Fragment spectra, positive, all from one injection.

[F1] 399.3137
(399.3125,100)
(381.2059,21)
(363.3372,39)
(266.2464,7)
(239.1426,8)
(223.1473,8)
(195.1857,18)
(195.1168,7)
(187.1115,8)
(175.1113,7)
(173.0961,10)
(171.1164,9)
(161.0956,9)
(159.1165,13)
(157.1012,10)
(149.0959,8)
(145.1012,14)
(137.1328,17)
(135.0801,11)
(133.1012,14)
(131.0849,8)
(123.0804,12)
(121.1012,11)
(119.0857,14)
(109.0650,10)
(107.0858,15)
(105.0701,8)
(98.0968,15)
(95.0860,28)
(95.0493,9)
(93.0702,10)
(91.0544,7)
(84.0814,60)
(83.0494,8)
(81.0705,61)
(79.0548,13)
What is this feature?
Neutral losses: HCl to 363.3372. By mass alone: 137.1328 C10H17+, 123.0804 C8H11O+, 121.1012 C9H13+, 119.0857 C9H11+, 109.0650 C7H9O+, 107.0858 C8H11+, 105.0701 C8H9+, 98.0968 C6H12N+, 95.0860 C7H11+, 95.0493 C6H7O+, 93.0702 C7H9+, 91.0544 C7H7+, 84.0814 C5H10N+, 83.0494 C5H7O+, 81.0705 C6H9+, 79.0548 C6H7+. Often a marker: 84.0814 (lysine or pipecolate immonium); isomers are possible. Formula: undetermined. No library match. Retention time: 546 s.

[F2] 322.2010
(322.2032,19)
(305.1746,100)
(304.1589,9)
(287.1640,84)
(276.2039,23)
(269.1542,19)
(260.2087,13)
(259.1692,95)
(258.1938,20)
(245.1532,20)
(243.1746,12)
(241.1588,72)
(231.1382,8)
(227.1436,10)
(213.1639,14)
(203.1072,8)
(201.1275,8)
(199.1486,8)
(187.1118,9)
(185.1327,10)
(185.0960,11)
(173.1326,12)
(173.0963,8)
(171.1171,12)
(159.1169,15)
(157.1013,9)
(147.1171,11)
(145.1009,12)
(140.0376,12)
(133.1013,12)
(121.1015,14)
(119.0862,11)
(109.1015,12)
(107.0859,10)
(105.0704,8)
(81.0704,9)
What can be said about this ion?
C18H28NO4+; most likely C18H24O4 as [M+NH4]+. No structure assigned. Estimated probability 0.99. Retention time: 549 s.
Peaks:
  81.0704 C6H9+
  105.0704 C8H9+
  107.0859 C8H11+
  109.1015 C8H13+
  119.0862 C9H11+
  121.1015 C9H13+
  147.1171 C11H15+ (C7H13NO4 lost)
  171.1171 C13H15+ (C5H13NO4 lost)
  173.0963 C12H13O+ (C6H15NO3 lost)
  173.1326 C13H17+ (C5H11NO4 lost)
  185.1327 C14H17+ (C4H11NO4 lost)
  187.1118 C13H15O+ (C5H13NO3 lost)
  199.1486 C15H19+ (C3H9NO4 lost)
  201.1275 C14H17O+ (C4H11NO3 lost)
  203.1072 C13H15O2+ (C5H13NO2 lost)
  213.1639 C16H21+ (C2H7NO4 lost)
  227.1436 C16H19O+ (C2H9NO3 lost)
  231.1382 C15H19O2+ (C3H9NO2 lost)
  241.1588 C17H21O+ (CH7NO3 lost)
  243.1746 C17H23O+ (CH5NO3 lost)
  259.1692 C17H23O2+ (CH5NO2 lost)
  269.1542 C18H21O2+ (2 H2O + NH3 lost)
  322.2032 precursor
Ranked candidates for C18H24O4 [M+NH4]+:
  0.12 C=C1CCC(C2CC(=O)OC2=O)C(=O)CCC2C1CC2(C)C
  0.04 CC(C)=C1C(=O)OC2CCC3C(=C(C)C)C(=O)OC3CCC12
  0.84 other

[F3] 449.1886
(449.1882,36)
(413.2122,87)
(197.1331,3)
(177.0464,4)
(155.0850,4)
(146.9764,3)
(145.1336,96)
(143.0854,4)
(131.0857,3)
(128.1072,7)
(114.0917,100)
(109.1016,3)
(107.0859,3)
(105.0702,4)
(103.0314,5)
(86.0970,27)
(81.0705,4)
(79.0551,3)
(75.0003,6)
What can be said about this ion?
Neutral losses: HCl to 413.2122. By mass alone: 145.1336 C7H17N2O+, 128.1072 C7H14NO+, 114.0917 C6H12NO+, 86.0970 C5H12N+. Often a marker: 86.0970 (leucine or isoleucine immonium); isomers are possible. Formula: undetermined. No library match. Retention time: 549 s.

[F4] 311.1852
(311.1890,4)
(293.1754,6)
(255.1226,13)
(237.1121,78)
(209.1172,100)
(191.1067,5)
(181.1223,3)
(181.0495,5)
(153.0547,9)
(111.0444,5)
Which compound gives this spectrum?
C17H27O5+; most likely C17H26O5 as [M+H]+. No structure assigned. Estimated probability 0.83. Retention time: 553 s.
Peaks:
  111.0444 C6H7O2+
  153.0547 C8H9O3+ (C9H18O2 lost)
  181.0495 C9H9O4+ (C8H18O lost)
  191.1067 C12H15O2+ (C5H12O3 lost)
  209.1172 C12H17O3+ (C5H10O2 lost)
  237.1121 C13H17O4+ (C4H10O lost)
  255.1226 C13H19O5+ (C4H8 lost)
  293.1754 C17H25O4+ (H2O lost)
  311.1890 precursor

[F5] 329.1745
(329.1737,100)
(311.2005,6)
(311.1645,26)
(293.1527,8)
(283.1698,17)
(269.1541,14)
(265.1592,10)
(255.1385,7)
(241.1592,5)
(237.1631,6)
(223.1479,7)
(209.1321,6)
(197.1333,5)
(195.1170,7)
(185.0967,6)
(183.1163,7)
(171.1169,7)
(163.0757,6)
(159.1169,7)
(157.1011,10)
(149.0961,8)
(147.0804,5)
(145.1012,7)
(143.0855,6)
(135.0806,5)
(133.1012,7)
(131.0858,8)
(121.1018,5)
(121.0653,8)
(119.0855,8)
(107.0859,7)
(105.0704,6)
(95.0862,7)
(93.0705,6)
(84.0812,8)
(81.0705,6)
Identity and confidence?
Neutral losses: H2O to 311.1645, CH2O2 to 283.1698, C2H4O2 to 269.1541, CH2O2 + H2O to 265.1592. By mass alone: 171.1169 C13H15+, 149.0961 C10H13O+, 147.0804 C10H11O+, 143.0855 C11H11+, 135.0806 C9H11O+, 131.0858 C10H11+, 121.1018 C9H13+, 121.0653 C8H9O+, 119.0855 C9H11+, 107.0859 C8H11+, 105.0704 C8H9+, 95.0862 C7H11+, 93.0705 C7H9+, 84.0812 C5H10N+, 81.0705 C6H9+. Often a marker: 84.0812 (lysine or pipecolate immonium); isomers are possible. Formula: undetermined. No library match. Retention time: 553 s.

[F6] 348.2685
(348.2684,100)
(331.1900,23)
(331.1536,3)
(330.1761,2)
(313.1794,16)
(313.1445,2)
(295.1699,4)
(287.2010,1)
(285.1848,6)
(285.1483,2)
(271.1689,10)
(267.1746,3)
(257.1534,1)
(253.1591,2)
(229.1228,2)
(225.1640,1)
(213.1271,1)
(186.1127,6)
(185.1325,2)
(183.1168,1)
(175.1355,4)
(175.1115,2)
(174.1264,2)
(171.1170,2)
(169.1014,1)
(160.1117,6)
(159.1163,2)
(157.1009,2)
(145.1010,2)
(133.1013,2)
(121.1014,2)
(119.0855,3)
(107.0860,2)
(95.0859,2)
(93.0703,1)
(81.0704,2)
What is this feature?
Ion formula probably C25H34N+. This ion alone may not settle the call. Retention time: 555 s.

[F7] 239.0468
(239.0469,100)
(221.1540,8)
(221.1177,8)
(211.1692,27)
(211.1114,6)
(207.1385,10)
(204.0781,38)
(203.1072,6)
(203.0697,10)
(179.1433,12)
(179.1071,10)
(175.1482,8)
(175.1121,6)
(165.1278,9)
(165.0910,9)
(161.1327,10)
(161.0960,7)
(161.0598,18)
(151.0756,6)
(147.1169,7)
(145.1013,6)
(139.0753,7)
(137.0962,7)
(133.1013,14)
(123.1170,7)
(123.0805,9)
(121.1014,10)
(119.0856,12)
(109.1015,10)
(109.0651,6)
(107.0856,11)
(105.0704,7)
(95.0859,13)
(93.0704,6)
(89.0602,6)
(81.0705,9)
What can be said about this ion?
Neutral losses: HCl to 203.0697. By mass alone: 123.0805 C8H11O+, 119.0856 C9H11+, 109.0651 C7H9O+, 107.0856 C8H11+, 105.0704 C8H9+, 95.0859 C7H11+, 93.0704 C7H9+, 81.0705 C6H9+. Formula: undetermined. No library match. Retention time: 557 s.

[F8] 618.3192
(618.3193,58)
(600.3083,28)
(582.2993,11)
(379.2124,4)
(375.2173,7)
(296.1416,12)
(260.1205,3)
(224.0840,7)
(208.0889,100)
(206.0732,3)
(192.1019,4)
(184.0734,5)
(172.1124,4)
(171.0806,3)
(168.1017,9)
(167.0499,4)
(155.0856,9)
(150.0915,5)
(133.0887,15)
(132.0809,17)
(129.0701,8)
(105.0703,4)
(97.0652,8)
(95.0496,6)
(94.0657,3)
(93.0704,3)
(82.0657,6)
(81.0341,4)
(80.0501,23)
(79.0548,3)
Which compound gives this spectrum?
Neutral losses: 2 H2O to 582.2993. Ranked ion formulas (unconfirmed): C33H49NO8P+, score 0.85. The first would be C33H48NO8P as [M+H]+. Under C33H49NO8P+: assigned ions: 600.3083 C33H47NO7P+, 582.2993 C33H45NO6P+, 375.2173 C22H31O5+, 296.1416 C15H23NO3P+, 192.1019 C11H14NO2+, 184.0734 C5H15NO4P+, 172.1124 C12H14N+, 168.1017 C9H14NO2+, 155.0856 C12H11+, 150.0915 C9H12NO+, 132.0809 C9H10N+, 129.0701 C10H9+, 105.0703 C8H9+, 97.0652 C6H9O+, 95.0496 C6H7O+, 82.0657 C5H8N+, 80.0501 C5H6N+. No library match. Retention time: 558 s.

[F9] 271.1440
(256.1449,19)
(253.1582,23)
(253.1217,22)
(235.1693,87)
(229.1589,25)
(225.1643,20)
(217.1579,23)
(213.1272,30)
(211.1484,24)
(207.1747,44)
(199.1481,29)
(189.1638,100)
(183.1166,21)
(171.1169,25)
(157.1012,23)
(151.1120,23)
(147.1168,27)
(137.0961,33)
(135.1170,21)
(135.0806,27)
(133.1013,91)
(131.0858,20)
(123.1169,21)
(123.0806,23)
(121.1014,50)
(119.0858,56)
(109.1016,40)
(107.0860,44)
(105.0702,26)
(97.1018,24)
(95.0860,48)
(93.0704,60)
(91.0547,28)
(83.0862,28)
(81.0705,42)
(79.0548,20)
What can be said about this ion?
Ion formula probably C16H19N2O2+. The call may need more than this one scan. Estimated probability 0.77. Retention time: 559 s.
Peaks:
  79.0548 C6H7+ (C10H12N2O2 lost)
  81.0705 C6H9+ (C10H10N2O2 lost)
  83.0862 C6H11+ (C10H8N2O2 lost)
  91.0547 C7H7+ (C9H12N2O2 lost)
  93.0704 C7H9+ (C9H10N2O2 lost)
  95.0860 C7H11+ (C9H8N2O2 lost)
  97.1018 C7H13+ (C9H6N2O2 lost)
  105.0702 C8H9+ (C8H10N2O2 lost)
  107.0860 C8H11+ (C8H8N2O2 lost)
  109.1016 C8H13+ (C8H6N2O2 lost)
  119.0858 C9H11+ (C7H8N2O2 lost)
  121.1014 C9H13+ (C7H6N2O2 lost)
  123.0806 C8H11O+ (C8H8N2O lost)
  123.1169 C9H15+ (C7H4N2O2 lost)
  131.0858 C10H11+ (C6H8N2O2 lost)
  135.0806 C9H11O+ (C7H8N2O lost)
  135.1170 C10H15+ (C6H4N2O2 lost)
  137.0961 C9H13O+ (C7H6N2O lost)
  147.1168 C11H15+ (C5H4N2O2 lost)
  151.1120 C10H15O+ (C6H4N2O lost)
  171.1169 C13H15+ (C3H4N2O2 lost)
  183.1166 C14H15+ (C2H4N2O2 lost)
  199.1481 C15H19+ (CN2O2 lost)
  213.1272 C15H17O+ (CH2N2O lost)

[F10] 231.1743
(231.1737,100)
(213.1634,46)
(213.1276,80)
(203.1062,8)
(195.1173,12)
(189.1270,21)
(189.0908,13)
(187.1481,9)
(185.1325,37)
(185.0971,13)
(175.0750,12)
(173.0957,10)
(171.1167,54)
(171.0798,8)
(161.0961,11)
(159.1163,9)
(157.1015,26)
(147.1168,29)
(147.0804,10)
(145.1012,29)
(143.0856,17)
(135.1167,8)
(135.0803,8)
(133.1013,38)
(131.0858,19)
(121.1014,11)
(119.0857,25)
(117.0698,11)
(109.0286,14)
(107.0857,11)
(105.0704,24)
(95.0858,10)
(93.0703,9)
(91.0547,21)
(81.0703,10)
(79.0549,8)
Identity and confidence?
Composition C16H23O+; not identified further. Estimated probability 1.00. Retention time: 559 s.
Peaks:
  79.0549 C6H7+ (C10H16O lost)
  81.0703 C6H9+ (C10H14O lost)
  91.0547 C7H7+ (C9H16O lost)
  93.0703 C7H9+ (C9H14O lost)
  95.0858 C7H11+ (C9H12O lost)
  105.0704 C8H9+ (C8H14O lost)
  107.0857 C8H11+ (C8H12O lost)
  117.0698 C9H9+ (C7H14O lost)
  119.0857 C9H11+ (C7H12O lost)
  121.1014 C9H13+ (C7H10O lost)
  131.0858 C10H11+ (C6H12O lost)
  135.0803 C9H11O+ (C7H12 lost)
  135.1167 C10H15+ (C6H8O lost)
  143.0856 C11H11+ (C5H12O lost)
  147.0804 C10H11O+ (C6H12 lost)
  147.1168 C11H15+ (C5H8O lost)
  161.0961 C11H13O+ (C5H10 lost)
  171.1167 C13H15+ (C3H8O lost)
  173.0957 C12H13O+ (C4H10 lost)
  185.1325 C14H17+ (C2H6O lost)
  187.1481 C14H19+ (C2H4O lost)
  189.1270 C13H17O+ (C3H6 lost)
  231.1737 precursor

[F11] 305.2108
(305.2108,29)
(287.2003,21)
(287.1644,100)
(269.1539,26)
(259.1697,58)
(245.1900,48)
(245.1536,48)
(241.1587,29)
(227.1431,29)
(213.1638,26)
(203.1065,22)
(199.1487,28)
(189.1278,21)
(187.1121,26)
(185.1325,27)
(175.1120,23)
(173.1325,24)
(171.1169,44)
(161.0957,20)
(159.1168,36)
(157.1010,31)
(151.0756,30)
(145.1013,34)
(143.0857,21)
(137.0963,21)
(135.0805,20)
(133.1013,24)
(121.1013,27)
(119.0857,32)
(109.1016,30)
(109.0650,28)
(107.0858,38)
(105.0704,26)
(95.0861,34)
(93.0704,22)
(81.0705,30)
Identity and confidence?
Composition C19H29O3+; not identified further. Estimated probability 1.00. Retention time: 560 s.
Peaks:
  81.0705 C6H9+
  93.0704 C7H9+
  95.0861 C7H11+
  105.0704 C8H9+
  107.0858 C8H11+ (C11H18O3 lost)
  109.0650 C7H9O+ (C12H20O2 lost)
  109.1016 C8H13+ (C11H16O3 lost)
  119.0857 C9H11+ (C10H18O3 lost)
  121.1013 C9H13+ (C10H16O3 lost)
  135.0805 C9H11O+ (C10H18O2 lost)
  137.0963 C9H13O+ (C10H16O2 lost)
  143.0857 C11H11+ (C8H18O3 lost)
  151.0756 C9H11O2+ (C10H18O lost)
  161.0957 C11H13O+ (C8H16O2 lost)
  171.1169 C13H15+ (C6H14O3 lost)
  173.1325 C13H17+ (C6H12O3 lost)
  175.1120 C12H15O+ (C7H14O2 lost)
  185.1325 C14H17+ (C5H12O3 lost)
  187.1121 C13H15O+ (C6H14O2 lost)
  189.1278 C13H17O+ (C6H12O2 lost)
  199.1487 C15H19+ (C4H10O3 lost)
  203.1065 C13H15O2+ (C6H14O lost)
  213.1638 C16H21+ (C3H8O3 lost)
  227.1431 C16H19O+ (C3H10O2 lost)
  241.1587 C17H21O+ (C2H8O2 lost)
  245.1536 C16H21O2+ (C3H8O lost)
  245.1900 C17H25O+ (C2H4O2 lost)
  259.1697 C17H23O2+ (C2H6O lost)
  305.2108 precursor

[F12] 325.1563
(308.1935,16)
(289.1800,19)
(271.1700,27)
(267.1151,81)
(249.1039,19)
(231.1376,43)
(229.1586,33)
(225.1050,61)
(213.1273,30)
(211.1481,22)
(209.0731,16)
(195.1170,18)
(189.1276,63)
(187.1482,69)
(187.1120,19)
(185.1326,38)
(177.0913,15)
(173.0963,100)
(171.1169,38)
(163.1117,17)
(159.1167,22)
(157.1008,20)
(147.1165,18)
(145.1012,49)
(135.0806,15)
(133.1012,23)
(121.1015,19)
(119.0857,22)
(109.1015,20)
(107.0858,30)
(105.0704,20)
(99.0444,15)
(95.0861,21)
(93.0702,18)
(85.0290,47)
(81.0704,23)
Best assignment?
Neutral losses: HCl to 289.1800. By mass alone: 171.1169 C13H15+, 135.0806 C9H11O+, 121.1015 C9H13+, 119.0857 C9H11+, 109.1015 C8H13+, 107.0858 C8H11+, 105.0704 C8H9+, 99.0444 C5H7O2+, 95.0861 C7H11+, 93.0702 C7H9+, 85.0290 C4H5O2+, 81.0704 C6H9+. Ranked ion formulas (unconfirmed): C18H26ClO3+, score 0.15. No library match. Retention time: 561 s.

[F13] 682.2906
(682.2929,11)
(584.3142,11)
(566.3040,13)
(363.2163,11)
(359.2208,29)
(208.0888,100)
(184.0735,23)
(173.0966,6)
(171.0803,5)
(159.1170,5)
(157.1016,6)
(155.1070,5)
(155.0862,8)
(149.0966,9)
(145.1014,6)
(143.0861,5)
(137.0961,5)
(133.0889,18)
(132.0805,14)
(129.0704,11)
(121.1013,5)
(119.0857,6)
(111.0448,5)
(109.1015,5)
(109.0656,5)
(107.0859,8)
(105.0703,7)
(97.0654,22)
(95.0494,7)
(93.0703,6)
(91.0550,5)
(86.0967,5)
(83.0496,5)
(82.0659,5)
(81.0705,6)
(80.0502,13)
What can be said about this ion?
By mass alone: 155.1070 C9H15O2+, 155.0862 C12H11+, 149.0966 C10H13O+, 143.0861 C11H11+, 129.0704 C10H9+, 119.0857 C9H11+, 111.0448 C6H7O2+, 109.1015 C8H13+, 107.0859 C8H11+, 105.0703 C8H9+, 97.0654 C6H9O+, 95.0494 C6H7O+, 93.0703 C7H9+, 81.0705 C6H9+, 80.0502 C5H6N+. Formula: undetermined. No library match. Retention time: 564 s.

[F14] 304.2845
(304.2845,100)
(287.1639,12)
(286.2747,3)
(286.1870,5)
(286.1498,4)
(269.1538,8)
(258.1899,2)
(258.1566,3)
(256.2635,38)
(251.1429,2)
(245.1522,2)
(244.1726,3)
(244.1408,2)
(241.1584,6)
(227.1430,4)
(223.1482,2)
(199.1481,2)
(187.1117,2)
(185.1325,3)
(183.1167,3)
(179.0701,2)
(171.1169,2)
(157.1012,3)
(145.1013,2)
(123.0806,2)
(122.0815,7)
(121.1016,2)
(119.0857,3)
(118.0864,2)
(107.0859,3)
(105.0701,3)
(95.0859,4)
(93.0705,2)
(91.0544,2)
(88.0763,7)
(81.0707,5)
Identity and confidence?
Ion formula probably C17H38NO3+. Estimated probability 0.81. Retention time: 564 s.
Peaks:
  81.0707 C6H9+
  88.0763 C4H10NO+
  91.0544 C7H7+
  93.0705 C7H9+
  95.0859 C7H11+
  105.0701 C8H9+ (C9H29NO3 lost)
  107.0859 C8H11+ (C9H27NO3 lost)
  118.0864 C5H12NO2+ (C12H26O lost)
  119.0857 C9H11+ (C8H27NO3 lost)
  121.1016 C9H13+ (C8H25NO3 lost)
  122.0815 C4H12NO3+ (C13H26 lost)
  123.0806 C8H11O+ (C9H27NO2 lost)
  256.2635 C16H34NO+ (CH4O2 lost)
  286.2747 C17H36NO2+ (H2O lost)
  304.2845 precursor

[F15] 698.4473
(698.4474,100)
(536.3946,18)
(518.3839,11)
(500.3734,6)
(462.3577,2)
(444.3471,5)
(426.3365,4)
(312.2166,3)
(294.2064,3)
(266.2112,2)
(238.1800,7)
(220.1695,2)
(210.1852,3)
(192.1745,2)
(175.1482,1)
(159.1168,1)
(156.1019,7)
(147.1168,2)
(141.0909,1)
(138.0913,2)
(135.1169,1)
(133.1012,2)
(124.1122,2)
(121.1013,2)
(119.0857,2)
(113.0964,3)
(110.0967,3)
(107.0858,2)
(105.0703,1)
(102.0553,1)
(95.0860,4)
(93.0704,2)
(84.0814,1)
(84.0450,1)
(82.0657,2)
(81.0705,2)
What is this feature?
Ion formula probably C37H64NO11+. Estimated probability 0.88. Retention time: 565 s.
Peaks:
  81.0705 C6H9+
  82.0657 C5H8N+
  84.0450 C4H6NO+
  84.0814 C5H10N+
  93.0704 C7H9+
  95.0860 C7H11+
  102.0553 C4H8NO2+
  105.0703 C8H9+
  107.0858 C8H11+
  110.0967 C7H12N+
  113.0964 C7H13O+
  119.0857 C9H11+
  121.1013 C9H13+
  124.1122 C8H14N+
  135.1169 C10H15+
  138.0913 C8H12NO+
  141.0909 C8H13O2+
  147.1168 C11H15+
  156.1019 C8H14NO2+
  175.1482 C13H19+
  192.1745 C13H22N+
  210.1852 C13H24NO+
  220.1695 C14H22NO+
  238.1800 C14H24NO2+
  294.2064 C17H28NO3+
  426.3365 C28H44NO2+
  444.3471 C28H46NO3+
  462.3577 C28H48NO4+
  500.3734 C31H50NO4+ (C6H14O7 lost)
  518.3839 C31H52NO5+ (C6H12O6 lost)
  536.3946 C31H54NO6+ (C6H10O5 lost)
  698.4474 precursor

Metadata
Source given for the study: environmental samples
Mass spectrometer: Q Exactive
Preparation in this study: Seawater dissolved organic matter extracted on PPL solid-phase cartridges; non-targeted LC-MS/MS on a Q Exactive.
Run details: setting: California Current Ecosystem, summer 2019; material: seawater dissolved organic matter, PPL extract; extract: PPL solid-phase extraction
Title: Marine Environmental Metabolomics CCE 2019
